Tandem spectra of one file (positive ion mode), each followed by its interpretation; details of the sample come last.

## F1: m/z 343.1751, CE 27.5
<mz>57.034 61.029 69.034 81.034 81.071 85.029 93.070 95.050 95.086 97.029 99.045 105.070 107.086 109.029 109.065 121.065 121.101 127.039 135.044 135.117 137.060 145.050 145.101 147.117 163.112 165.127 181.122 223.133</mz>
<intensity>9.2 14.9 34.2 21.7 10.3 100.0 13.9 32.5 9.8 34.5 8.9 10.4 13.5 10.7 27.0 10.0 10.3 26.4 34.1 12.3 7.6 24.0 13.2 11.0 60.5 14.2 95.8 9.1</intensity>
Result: Precursor loses C6H10O5 to 181.122, C6H12O6 to 163.112. Likely formula C17H26O7 ([M+H]+, ion C17H27O7+). Confidence 0.73.
Structure candidates for C17H26O7 [M+H]+, most likely first: Jasmolone glucoside, CCC=CCC1=C(C)C(OC2OC(CO)C(O)C(O)C2O)CC1=O: 0.13; not listed: 0.87

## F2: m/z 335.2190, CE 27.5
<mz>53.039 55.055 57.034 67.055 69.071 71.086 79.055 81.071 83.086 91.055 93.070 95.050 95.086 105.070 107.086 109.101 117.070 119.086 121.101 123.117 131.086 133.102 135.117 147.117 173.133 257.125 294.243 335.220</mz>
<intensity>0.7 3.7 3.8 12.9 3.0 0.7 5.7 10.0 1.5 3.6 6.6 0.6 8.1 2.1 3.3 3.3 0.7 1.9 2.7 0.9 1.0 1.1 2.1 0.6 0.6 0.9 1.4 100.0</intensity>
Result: Likely formula C18H32O4 ([M+Na]+, ion C18H32NaO4+). Confidence 0.76.

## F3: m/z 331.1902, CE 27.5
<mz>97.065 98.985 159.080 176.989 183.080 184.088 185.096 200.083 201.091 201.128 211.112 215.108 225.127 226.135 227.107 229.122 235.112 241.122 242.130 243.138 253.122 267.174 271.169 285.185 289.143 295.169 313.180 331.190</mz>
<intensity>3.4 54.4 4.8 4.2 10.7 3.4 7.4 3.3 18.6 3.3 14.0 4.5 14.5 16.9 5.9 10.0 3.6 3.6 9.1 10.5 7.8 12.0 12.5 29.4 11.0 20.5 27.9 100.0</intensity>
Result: Precursor loses H2O to 313.180, 2 H2O to 295.169, CH2O2 to 285.185, C2H4O2 to 271.169. Likely formula C20H26O4 ([M+H]+, ion C20H27O4+). Confidence 0.72.

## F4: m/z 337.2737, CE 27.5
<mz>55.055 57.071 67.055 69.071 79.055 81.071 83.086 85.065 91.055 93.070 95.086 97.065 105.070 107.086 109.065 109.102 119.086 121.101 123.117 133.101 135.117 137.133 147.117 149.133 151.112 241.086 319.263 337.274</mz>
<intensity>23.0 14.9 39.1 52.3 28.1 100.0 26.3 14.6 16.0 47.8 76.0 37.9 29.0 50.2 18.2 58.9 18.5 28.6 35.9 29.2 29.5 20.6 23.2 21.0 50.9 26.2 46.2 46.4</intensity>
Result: Precursor loses H2O to 319.263. A weak lead: MG 18:2, C21H38O4, [M+H-H2O]+. Confidence 0.67.

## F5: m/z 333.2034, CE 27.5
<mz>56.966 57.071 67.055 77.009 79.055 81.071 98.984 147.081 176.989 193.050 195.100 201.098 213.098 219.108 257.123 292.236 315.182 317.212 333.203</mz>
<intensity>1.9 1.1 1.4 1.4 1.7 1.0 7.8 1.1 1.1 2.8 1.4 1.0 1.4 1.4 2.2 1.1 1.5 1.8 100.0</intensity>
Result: Low-mass fragments fit 79.055 C6H7+. No formula scored well. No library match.

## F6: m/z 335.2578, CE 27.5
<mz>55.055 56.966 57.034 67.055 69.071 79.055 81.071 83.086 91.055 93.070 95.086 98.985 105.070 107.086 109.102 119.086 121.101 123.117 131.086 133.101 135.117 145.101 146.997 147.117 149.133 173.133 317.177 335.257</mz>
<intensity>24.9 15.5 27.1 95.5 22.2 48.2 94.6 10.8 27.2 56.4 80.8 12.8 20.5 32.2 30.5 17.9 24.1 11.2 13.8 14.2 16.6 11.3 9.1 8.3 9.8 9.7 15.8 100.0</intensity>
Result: A weak lead: MG 18:3, C21H36O4, [M+H-H2O]+. Confidence 0.60.

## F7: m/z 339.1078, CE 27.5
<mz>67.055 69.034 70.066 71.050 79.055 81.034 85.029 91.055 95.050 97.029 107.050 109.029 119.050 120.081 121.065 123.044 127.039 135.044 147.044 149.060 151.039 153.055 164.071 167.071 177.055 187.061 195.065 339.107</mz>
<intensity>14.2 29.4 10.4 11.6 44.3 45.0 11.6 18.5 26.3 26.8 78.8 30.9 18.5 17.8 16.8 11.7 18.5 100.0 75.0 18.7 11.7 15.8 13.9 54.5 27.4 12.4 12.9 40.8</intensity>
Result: Precursor loses C6H10O5 to 177.055. Low-mass fragments fit 127.039 C6H7O3+, 121.065 C8H9O+, 120.081 C8H10N+, 109.029 C6H5O2+, 107.050 C7H7O+, 97.029 C5H5O2+, 95.050 C6H7O+, 91.055 C7H7+. No formula scored well. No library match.

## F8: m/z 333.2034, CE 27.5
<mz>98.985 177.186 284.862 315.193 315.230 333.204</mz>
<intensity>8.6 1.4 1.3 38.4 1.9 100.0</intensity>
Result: Precursor loses H2O to 315.193. Ion formula probably C18H30NaO4+. Confidence 0.89.

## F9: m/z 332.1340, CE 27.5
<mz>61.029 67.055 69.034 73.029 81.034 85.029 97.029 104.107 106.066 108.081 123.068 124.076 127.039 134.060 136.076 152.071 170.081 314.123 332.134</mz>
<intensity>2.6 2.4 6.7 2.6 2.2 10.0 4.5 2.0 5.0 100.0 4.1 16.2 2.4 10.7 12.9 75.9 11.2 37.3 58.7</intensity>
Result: Precursor loses H2O to 314.123, C6H10O5 to 170.081, C6H12O6 to 152.071. [M+H]+ of C14H21NO8; a weak lead is Pyridoxine + O-Hex, Cc1ncc(COC2OC(CO)C(O)C(O)C2O)c(CO)c1O or something close to it. Likely class: Pyridines and derivatives. Confidence 0.68.
Structure candidates for C14H21NO8 [M+H]+, most likely first: Pyridoxine + O-Hex, Cc1ncc(COC2OC(CO)C(O)C(O)C2O)c(CO)c1O: 0.24; Cc1ncc(COCC2OC(O)C(O)C(O)C2O)c(CO)c1O: 0.06; Cc1ncc(COC2(CO)OC(CO)C(O)C2O)c(CO)c1O: 0.04; not listed: 0.66

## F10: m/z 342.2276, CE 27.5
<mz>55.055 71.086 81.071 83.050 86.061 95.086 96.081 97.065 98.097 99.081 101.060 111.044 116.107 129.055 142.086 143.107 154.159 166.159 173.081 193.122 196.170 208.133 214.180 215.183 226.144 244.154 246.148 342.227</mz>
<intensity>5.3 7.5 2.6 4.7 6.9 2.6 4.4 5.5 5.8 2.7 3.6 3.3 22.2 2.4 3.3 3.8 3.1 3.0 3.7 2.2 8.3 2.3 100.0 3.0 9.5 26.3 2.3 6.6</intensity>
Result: Ion formula probably C18H32NO5+. Confidence 0.81.

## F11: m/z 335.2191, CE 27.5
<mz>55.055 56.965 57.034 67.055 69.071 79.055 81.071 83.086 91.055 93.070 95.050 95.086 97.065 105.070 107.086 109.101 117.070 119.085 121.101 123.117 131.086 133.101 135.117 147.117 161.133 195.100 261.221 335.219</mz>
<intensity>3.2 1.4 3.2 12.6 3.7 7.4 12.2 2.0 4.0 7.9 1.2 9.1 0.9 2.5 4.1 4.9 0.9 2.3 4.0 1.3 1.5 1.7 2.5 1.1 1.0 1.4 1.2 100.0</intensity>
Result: Likely formula C18H32O4 ([M+Na]+, ion C18H32NaO4+). Confidence 0.76.

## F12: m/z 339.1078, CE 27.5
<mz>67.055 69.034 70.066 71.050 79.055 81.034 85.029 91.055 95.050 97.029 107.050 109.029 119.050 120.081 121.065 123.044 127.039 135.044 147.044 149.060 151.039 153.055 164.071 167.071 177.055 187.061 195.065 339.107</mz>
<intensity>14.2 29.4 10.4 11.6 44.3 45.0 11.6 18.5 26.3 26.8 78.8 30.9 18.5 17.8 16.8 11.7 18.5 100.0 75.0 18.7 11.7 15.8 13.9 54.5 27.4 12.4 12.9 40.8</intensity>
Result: Precursor loses C6H10O5 to 177.055. Low-mass fragments fit 127.039 C6H7O3+, 121.065 C8H9O+, 120.081 C8H10N+, 109.029 C6H5O2+, 107.050 C7H7O+, 97.029 C5H5O2+, 95.050 C6H7O+, 91.055 C7H7+. No formula scored well. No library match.

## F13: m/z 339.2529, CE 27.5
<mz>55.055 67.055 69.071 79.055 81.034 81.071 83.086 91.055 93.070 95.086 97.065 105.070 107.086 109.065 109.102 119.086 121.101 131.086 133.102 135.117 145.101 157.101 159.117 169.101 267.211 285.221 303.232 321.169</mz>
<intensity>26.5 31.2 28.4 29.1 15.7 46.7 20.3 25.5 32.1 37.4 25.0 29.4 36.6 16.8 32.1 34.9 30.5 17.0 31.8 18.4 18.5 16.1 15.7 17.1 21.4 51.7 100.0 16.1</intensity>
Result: Precursor loses 2 H2O to 303.232, 3 H2O to 285.221. Likely formula C20H34O4 ([M+H]+, ion C20H35O4+). Confidence 0.84.
Structure candidates for C20H34O4 [M+H]+, most likely first: 11-Deoxy-PGE1, CCCCCC(O)C=CC1CCC(=O)C1CCCCCCC(=O)O: 0.07; aphidicolin, CC1(CO)C(O)CCC2(C)C1CCC1CC3CC12CCC3(O)CO: 0.04; not listed: 0.89

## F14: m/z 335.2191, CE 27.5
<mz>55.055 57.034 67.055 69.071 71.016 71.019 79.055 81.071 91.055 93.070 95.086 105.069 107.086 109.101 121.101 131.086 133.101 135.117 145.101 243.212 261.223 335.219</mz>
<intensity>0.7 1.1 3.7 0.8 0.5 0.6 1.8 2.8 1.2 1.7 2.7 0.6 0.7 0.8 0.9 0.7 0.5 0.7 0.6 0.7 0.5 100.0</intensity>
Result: Likely formula C18H32O4 ([M+Na]+, ion C18H32NaO4+). Confidence 0.75.

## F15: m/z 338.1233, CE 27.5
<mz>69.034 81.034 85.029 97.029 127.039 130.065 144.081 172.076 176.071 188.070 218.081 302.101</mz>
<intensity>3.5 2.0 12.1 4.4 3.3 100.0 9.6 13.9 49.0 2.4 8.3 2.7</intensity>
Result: Precursor loses C6H10O5 to 176.071. [M+H]+ of C16H19NO7; best candidate, uncertain: N-glucopyranosyl indole-3-acetic acid, O=C(O)Cc1cn(C2OC(CO)C(O)C(O)C2O)c2ccccc12. Confidence 0.67.
Structure candidates for C16H19NO7 [M+H]+, most likely first: N-glucopyranosyl indole-3-acetic acid, O=C(O)Cc1cn(C2OC(CO)C(O)C(O)C2O)c2ccccc12: 0.67; not listed: 0.33

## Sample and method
Organism listed for the study: Hydrangea macrophylla
Mass spectrometer: Q Exactive
Dataset: Reference metabolome of Hydrangea macrophylla, several tissues, redundant spectra removed
